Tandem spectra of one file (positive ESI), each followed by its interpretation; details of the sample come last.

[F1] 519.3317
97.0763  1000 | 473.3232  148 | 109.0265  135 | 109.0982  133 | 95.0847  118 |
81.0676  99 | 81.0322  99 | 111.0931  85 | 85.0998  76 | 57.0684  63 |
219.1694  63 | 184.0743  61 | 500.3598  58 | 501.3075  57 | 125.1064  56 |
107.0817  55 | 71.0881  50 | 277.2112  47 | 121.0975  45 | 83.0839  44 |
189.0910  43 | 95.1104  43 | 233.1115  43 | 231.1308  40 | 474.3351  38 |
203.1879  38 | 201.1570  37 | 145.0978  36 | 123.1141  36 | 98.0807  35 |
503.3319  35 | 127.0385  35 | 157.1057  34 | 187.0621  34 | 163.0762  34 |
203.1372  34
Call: Low-mass fragments fit 125.1064 C7H13N2+, 97.0763 C5H9N2+, 95.0847 C7H11+, 85.0998 C6H13+, 57.0684 C4H9+. Retention 2386 s.

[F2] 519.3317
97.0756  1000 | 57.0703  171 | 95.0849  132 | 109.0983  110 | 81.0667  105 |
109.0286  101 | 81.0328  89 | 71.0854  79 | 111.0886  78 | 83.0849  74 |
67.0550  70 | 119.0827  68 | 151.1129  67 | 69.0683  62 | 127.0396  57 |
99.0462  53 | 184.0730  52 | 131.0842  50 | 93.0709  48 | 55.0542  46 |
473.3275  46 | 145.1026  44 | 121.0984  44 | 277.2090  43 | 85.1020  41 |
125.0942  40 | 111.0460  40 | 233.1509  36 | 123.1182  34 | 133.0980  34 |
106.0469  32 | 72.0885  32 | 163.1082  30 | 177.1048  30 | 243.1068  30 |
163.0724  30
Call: Low-mass fragments fit 109.0286 C6H5O2+, 97.0756 C5H9N2+, 95.0849 C7H11+, 83.0849 C6H11+, 71.0854 C5H11+, 69.0683 C5H9+, 67.0550 C5H7+, 57.0703 C4H9+. Retention 2386 s.

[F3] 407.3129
97.0281  1000 (C5H5O2+) | 143.0326  557 (C6H7O4+) | 83.0851  274 (C6H11+) | 57.0701  272 (C4H9+) | 95.0851  257 (C7H11+) |
69.0709  254 | 97.0994  214 | 71.0856  197 (C5H11+) | 55.0190  160 | 109.0997  149 (C8H13+) |
81.0702  147 (C6H9+) | 111.1152  103 (C8H15+) | 123.1149  103 | 123.0802  103 (C8H11O+) | 121.0655  91 |
55.0536  88 (C4H7+) | 189.1300  81 | 343.2913  80 | 85.1017  78 (C6H13+) | 133.0996  75 (C10H13+) |
109.0625  74 | 165.0913  73 (C10H13O2+) | 147.1125  72 | 135.0790  72 (C9H11O+) | 107.0867  71 |
153.0932  69 | 163.0739  63 (C10H11O2+) | 145.1002  60 (C11H13+) | 151.0722  59 | 155.0671  58 |
193.0828  55 | 217.1444  53 | 144.0358  53 | 151.1030  53 | 173.1282  52 |
131.0803  52
Call: Tentative composition C25H43O4+. Estimated probability 0.56. Retention 2387 s.

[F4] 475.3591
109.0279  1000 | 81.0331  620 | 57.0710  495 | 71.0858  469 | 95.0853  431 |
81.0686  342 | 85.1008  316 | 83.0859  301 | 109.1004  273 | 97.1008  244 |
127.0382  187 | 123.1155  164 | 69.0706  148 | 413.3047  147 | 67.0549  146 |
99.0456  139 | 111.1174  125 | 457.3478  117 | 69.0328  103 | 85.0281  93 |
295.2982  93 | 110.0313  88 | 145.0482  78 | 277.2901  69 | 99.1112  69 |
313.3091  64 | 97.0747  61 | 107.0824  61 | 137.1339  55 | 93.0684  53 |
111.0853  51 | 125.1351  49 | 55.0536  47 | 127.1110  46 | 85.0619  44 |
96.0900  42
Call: Neutral losses: H2O to 457.3478. Low-mass fragments fit 111.1174 C8H15+, 109.1004 C8H13+, 97.1008 C7H13+, 95.0853 C7H11+, 85.1008 C6H13+, 85.0281 C4H5O2+, 83.0859 C6H11+, 71.0858 C5H11+, 69.0706 C5H9+, 67.0549 C5H7+. Retention 2388 s.

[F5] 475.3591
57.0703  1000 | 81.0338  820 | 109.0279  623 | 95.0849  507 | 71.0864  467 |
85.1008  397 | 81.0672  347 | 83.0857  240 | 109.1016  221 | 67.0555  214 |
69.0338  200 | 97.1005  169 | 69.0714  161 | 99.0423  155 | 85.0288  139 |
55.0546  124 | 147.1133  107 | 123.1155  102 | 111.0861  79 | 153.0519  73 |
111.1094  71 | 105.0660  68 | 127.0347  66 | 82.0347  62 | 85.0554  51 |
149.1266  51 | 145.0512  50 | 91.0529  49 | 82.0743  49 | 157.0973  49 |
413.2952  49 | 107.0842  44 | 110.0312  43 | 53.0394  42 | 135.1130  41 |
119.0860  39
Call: Low-mass fragments fit 149.1266 C6H17N2O2+, 109.1016 C8H13+, 97.1005 C7H13+, 95.0849 C7H11+, 85.1008 C6H13+, 85.0288 C4H5O2+, 83.0857 C6H11+, 81.0338 C5H5O+, 71.0864 C5H11+, 69.0338 C4H5O+, 57.0703 C4H9+, 55.0546 C4H7+. Ranked ion formulas (unconfirmed): C26H51O7+ 0.31. Retention 2389 s.

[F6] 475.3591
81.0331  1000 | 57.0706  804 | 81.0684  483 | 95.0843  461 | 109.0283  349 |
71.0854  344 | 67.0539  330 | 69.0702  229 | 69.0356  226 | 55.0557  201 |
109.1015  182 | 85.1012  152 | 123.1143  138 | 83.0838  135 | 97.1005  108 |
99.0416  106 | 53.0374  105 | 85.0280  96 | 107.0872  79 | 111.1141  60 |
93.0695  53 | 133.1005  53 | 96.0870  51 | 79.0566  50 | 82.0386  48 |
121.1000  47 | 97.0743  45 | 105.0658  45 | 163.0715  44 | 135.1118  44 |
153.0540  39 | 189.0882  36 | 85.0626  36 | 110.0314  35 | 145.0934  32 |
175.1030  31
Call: Low-mass fragments fit 133.1005 C10H13+, 109.1015 C8H13+, 97.1005 C7H13+, 93.0695 C7H9+, 85.1012 C6H13+, 85.0280 C4H5O2+, 71.0854 C5H11+, 69.0702 C5H9+, 67.0539 C5H7+, 57.0706 C4H9+. Ranked ion formulas (unconfirmed): C26H51O7+ 0.35. Retention 2389 s.

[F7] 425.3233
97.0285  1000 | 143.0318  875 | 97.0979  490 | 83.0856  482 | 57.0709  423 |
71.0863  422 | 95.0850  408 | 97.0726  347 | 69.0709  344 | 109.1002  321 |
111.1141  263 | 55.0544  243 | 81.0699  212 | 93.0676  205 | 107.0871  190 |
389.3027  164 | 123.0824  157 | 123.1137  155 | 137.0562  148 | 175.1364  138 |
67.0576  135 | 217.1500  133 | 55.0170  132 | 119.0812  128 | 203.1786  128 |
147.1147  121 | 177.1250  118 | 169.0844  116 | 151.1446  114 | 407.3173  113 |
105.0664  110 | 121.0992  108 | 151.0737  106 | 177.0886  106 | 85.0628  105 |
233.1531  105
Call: Ion formula C25H45O5+; adduct and structure open. Retention 2389 s.

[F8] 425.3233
97.0279  1000 (C5H5O2+) | 55.0186  991 (C3H3O+) | 69.0702  631 (C5H9+) | 55.0543  381 (C4H7+) | 81.0709  321 |
95.0841  285 (C7H11+) | 57.0699  271 (C4H9+) | 83.0852  262 (C6H11+) | 109.0986  249 | 105.0686  239 (C8H9+) |
97.0708  233 | 79.0539  203 (C6H7+) | 93.0693  201 (C7H9+) | 67.0559  182 | 107.0844  159 (C8H11+) |
71.0853  156 (C5H11+) | 97.0985  139 | 121.1012  133 (C9H13+) | 123.1168  122 (C9H15+) | 94.0652  118 |
123.0781  115 | 133.1002  110 (C10H13+) | 159.1118  107 | 91.0556  107 | 145.1002  104 (C11H13+) |
143.0843  103 (C11H11+) | 119.0903  89 | 143.0298  89 | 171.1142  85 | 95.0451  84 |
109.0624  81 | 131.0801  70 | 149.1323  69 (C11H17+) | 117.0642  67 | 71.0518  66 |
163.0731  64
Call: Tentative composition C25H45O5+. Estimated probability 0.53. Retention 2390 s.

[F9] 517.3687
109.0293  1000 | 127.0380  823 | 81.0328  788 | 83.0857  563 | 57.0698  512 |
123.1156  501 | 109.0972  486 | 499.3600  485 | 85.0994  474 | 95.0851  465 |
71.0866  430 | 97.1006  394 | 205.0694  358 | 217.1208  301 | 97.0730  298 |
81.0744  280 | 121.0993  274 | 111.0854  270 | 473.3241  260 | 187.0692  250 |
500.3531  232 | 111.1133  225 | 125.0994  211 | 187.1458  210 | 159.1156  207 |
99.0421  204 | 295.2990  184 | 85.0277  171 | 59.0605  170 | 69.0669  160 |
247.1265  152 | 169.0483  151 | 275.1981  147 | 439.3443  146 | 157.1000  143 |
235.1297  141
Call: Neutral losses: H2O to 499.3600. Low-mass fragments fit 159.1156 C12H15+, 157.1000 C12H13+, 97.1006 C7H13+, 95.0851 C7H11+, 85.0277 C4H5O2+, 83.0857 C6H11+, 59.0605 C2H7N2+, 57.0698 C4H9+. Retention 2390 s.

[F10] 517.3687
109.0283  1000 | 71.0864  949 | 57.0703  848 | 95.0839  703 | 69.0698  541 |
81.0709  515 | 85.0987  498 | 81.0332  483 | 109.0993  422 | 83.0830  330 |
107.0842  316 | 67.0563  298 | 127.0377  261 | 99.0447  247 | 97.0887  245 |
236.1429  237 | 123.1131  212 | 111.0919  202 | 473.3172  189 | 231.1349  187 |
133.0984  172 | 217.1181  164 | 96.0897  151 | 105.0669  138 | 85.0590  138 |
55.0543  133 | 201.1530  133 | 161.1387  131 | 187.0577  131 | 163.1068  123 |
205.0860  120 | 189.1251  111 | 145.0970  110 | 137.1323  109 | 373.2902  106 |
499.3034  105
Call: Low-mass fragments fit 161.1387 C6H17N4O+, 137.1323 C10H17+, 111.0919 C6H11N2+, 99.0447 C5H7O2+, 71.0864 C5H11+, 69.0698 C5H9+, 57.0703 C4H9+, 55.0543 C4H7+. Retention 2391 s.

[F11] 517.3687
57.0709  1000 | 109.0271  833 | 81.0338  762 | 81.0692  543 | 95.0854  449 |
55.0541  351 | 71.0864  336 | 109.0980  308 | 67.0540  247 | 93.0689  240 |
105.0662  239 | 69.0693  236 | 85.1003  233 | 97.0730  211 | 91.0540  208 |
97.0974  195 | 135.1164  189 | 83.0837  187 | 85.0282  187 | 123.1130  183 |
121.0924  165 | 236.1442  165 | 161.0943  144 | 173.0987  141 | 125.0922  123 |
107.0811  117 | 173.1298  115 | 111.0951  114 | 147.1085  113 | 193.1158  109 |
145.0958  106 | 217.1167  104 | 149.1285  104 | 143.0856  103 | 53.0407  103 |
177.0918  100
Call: Low-mass fragments fit 145.0958 C6H13N2O2+, 143.0856 C11H11+, 135.1164 C10H15+, 95.0854 C7H11+, 91.0540 C7H7+, 85.1003 C6H13+, 85.0282 C4H5O2+, 81.0692 C6H9+, 81.0338 C5H5O+, 71.0864 C5H11+, 69.0693 C5H9+, 67.0540 C5H7+, 57.0709 C4H9+, 55.0541 C4H7+. Ranked ion formulas (unconfirmed): C26H54NaO8+ 0.08. Retention 2391 s.

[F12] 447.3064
447.3054  1000 (C25H44NaO5+ (precursor)) | 165.0143  596 (C6H6NaO4+) | 159.1124  174 | 107.0858  117 (C8H11+) | 97.0752  99 |
109.1046  94 | 403.3101  71 | 199.1337  71 | 121.1018  68 (C9H13+) | 429.3008  65 |
305.2809  65 | 183.0505  62 | 135.1105  61 | 145.0955  58 | 121.0221  55 |
147.1093  55 | 153.0945  54 | 137.0903  53 | 179.1387  52 (C10H20NaO+) | 105.0690  51 (C8H9+) |
271.1588  51 | 165.0897  51 (C10H13O2+) | 215.1531  51 | 95.0821  49 | 183.1251  49 |
119.0838  48 | 57.0694  46 (C4H9+) | 163.1031  46 | 267.1800  45 | 153.1196  45 |
271.2019  44 (C17H28NaO+) | 173.1242  44 | 93.0681  44 | 135.0727  42 | 189.0843  42 |
193.1196  42 (C10H18NaO2+)
Call: Tentative composition C25H44NaO5+. Another ion of the same compound would help confirm this. Estimated probability 0.87. Retention 2391 s.

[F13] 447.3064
447.3044  1000 (C25H44NaO5+ (precursor)) | 133.0982  930 | 165.0164  815 | 119.0838  595 (C9H11+) | 81.0686  590 (C6H9+) |
57.0711  531 | 171.1091  527 | 69.0695  516 (C5H9+) | 109.0634  499 (C7H9O+) | 123.1157  479 (C9H15+) |
107.0846  474 (C8H11+) | 111.0896  428 | 105.0721  394 | 55.0553  388 | 109.1000  360 (C8H13+) |
189.0816  346 | 59.0614  325 | 97.0988  307 | 159.1171  302 (C12H15+) | 161.0918  300 (C9H14NaO+) |
161.1283  294 | 95.0849  269 (C7H11+) | 67.0538  253 (C5H7+) | 135.0775  252 (C7H12NaO+) | 189.1180  246 |
79.0528  240 (C6H7+) | 185.1325  230 (C14H17+) | 175.0667  219 | 91.0527  215 (C7H7+) | 191.1741  210 |
57.0320  209 (C3H5O+) | 131.0865  209 | 258.1381  207 | 110.1077  201 | 211.0987  200 |
139.1110  193 (C9H15O+)
Call: Tentative composition C25H44NaO5+. Another ion of the same compound would help confirm this. Estimated probability 0.86. Retention 2392 s.

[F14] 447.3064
69.0706  1000 (C5H9+) | 93.0695  811 (C7H9+) | 107.0851  808 (C8H11+) | 105.0675  744 | 133.0995  712 (C10H13+) |
55.0550  706 (C4H7+) | 67.0573  655 | 57.0712  522 | 147.1066  507 | 97.0627  462 (C4H10NaO+) |
81.0716  451 | 91.0567  443 | 109.0998  435 (C8H13+) | 109.0629  425 (C5H10NaO+) | 121.0973  424 |
83.0830  415 | 159.1203  386 | 157.1108  374 | 121.0634  372 (C8H9O+) | 131.0843  326 (C10H11+) |
165.0130  300 | 95.0807  292 | 135.1173  287 (C10H15+) | 135.0792  278 (C9H11O+) | 175.0986  271 |
213.1533  270 | 119.0835  269 | 71.0846  266 (C5H11+) | 75.0420  260 | 79.0544  258 (C6H7+) |
137.0595  253 (C8H9O2+) | 213.1247  251 | 125.0922  246 (C6H14NaO+) | 213.1903  238 | 123.0812  217 |
123.1144  215
Call: Tentative composition C25H44NaO5+. Another ion of the same compound would help confirm this. Estimated probability 0.85. Retention 2392 s.

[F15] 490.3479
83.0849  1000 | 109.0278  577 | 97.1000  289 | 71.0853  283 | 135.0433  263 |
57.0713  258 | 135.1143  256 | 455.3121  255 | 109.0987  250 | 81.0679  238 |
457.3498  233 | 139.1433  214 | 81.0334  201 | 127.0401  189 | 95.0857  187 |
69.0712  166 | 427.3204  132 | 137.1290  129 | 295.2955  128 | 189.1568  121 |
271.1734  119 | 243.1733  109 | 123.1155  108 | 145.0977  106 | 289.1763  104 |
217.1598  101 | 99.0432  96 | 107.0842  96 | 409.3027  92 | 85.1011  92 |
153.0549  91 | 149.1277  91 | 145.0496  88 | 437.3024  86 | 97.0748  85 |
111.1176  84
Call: Neutral losses: H2O + NH3 to 455.3121. Low-mass fragments fit 111.1176 C8H15+, 97.1000 C7H13+, 95.0857 C7H11+, 85.1011 C6H13+, 83.0849 C6H11+, 71.0853 C5H11+. Retention 2394 s.

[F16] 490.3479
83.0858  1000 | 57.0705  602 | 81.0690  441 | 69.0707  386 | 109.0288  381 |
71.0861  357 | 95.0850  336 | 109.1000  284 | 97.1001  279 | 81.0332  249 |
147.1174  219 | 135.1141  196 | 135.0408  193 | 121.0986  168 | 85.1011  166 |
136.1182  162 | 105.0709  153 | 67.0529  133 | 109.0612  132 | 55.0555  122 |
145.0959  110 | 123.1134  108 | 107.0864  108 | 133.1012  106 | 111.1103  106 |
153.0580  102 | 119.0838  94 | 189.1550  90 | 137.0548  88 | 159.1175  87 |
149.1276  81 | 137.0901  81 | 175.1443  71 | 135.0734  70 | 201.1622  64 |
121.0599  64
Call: Low-mass fragments fit 145.0959 C6H13N2O2+, 133.1012 C10H13+, 109.0288 C6H5O2+, 97.1001 C7H13+, 95.0850 C7H11+, 85.1011 C6H13+, 83.0858 C6H11+, 81.0690 C6H9+, 71.0861 C5H11+, 69.0707 C5H9+, 57.0705 C4H9+. Retention 2395 s.

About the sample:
Organism or sample type: Sarcandra hainanensis
Instrument: 6520B Q-TOF LC/MS
Run details: material: plant extract
Project: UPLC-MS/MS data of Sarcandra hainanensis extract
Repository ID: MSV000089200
